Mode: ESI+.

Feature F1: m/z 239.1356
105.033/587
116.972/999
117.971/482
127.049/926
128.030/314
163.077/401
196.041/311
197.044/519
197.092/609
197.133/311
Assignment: Unknown. Elutes at 8.3 min.

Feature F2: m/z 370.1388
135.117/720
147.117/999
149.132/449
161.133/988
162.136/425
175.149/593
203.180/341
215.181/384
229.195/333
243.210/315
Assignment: Small ions: 161.133 C12H17+, 149.132 C11H17+, 147.117 C11H15+, 135.117 C10H15+. Elutes at 10.9 min.

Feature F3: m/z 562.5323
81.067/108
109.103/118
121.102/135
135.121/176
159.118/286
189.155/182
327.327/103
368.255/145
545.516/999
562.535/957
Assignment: Small ions: 121.102 C9H13+. Elutes at 9.7 min.

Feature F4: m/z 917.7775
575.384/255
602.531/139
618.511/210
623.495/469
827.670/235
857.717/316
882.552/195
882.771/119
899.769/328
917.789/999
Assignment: Ion formula probably C57H105O8+. This ion alone may not settle the call. Elutes at 9.4 min.

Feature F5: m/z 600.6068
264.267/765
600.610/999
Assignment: Composition C41H78NO+; not identified further. This ion alone may not settle the call. Elutes at 8.7 min.

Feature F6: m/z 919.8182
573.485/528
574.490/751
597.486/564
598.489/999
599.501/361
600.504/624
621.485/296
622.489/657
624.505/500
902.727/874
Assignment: Ion formula probably C57H108NO7+. What was isolated is the M+1 isotope of that ion. Elutes at 9.8 min.

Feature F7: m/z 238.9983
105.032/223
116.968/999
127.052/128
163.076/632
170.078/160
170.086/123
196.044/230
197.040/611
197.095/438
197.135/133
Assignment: Not annotated. Elutes at 11.1 min.

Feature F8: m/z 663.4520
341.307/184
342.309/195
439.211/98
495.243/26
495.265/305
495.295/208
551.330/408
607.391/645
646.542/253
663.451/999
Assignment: [M+H]+ of C42H63O4P; best candidate, uncertain: Tris(2,4-di-tert-butylphenyl)phosphate, CC(C)(C)c1ccc(OP(=O)(Oc2ccc(C(C)(C)C)cc2C(C)(C)C)Oc2ccc(C(C)(C)C)cc2C(C)(C)C)c(C(C)(C)C)c1. Class: Organic phosphoric acids and derivatives. Elutes at 8.1 min.
Peak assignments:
  495.265: C30H40O4P+
  551.330: C34H48O4P+
  607.391: C38H56O4P+ (C4H8 lost)
  663.451: C42H64O4P+ (precursor)
Chance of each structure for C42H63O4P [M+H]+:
  Tris(2,4-di-tert-butylphenyl)phosphate, CC(C)(C)c1ccc(OP(=O)(Oc2ccc(C(C)(C)C)cc2C(C)(C)C)Oc2ccc(C(C)(C)C)cc2C(C)(C)C)c(C(C)(C)C)c1: 67%
  other: 33%

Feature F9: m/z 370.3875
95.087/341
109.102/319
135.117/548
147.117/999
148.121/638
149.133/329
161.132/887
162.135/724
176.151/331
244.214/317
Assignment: Small ions: 161.132 C12H17+, 149.133 C11H17+, 147.117 C11H15+, 135.117 C10H15+, 109.102 C8H13+. Elutes at 10.5 min.

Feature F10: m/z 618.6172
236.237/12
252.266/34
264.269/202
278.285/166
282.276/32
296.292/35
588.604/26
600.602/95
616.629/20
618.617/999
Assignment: Composition C41H80NO2+; not identified further. This scan alone may not settle the call. Elutes at 8.6 min.
Peak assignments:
  236.237: C16H30N+
  264.269: C18H34N+
  278.285: C19H36N+
  618.617: C41H80NO2+ (precursor)

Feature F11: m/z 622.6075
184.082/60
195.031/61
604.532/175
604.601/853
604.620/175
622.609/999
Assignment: Likely inorganic or metal-containing ion. Elutes at 8.2 min.

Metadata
Species named by the depositors: Homo sapiens/Rattus norvegicus
This injection: method: QTOF positive mode
Project: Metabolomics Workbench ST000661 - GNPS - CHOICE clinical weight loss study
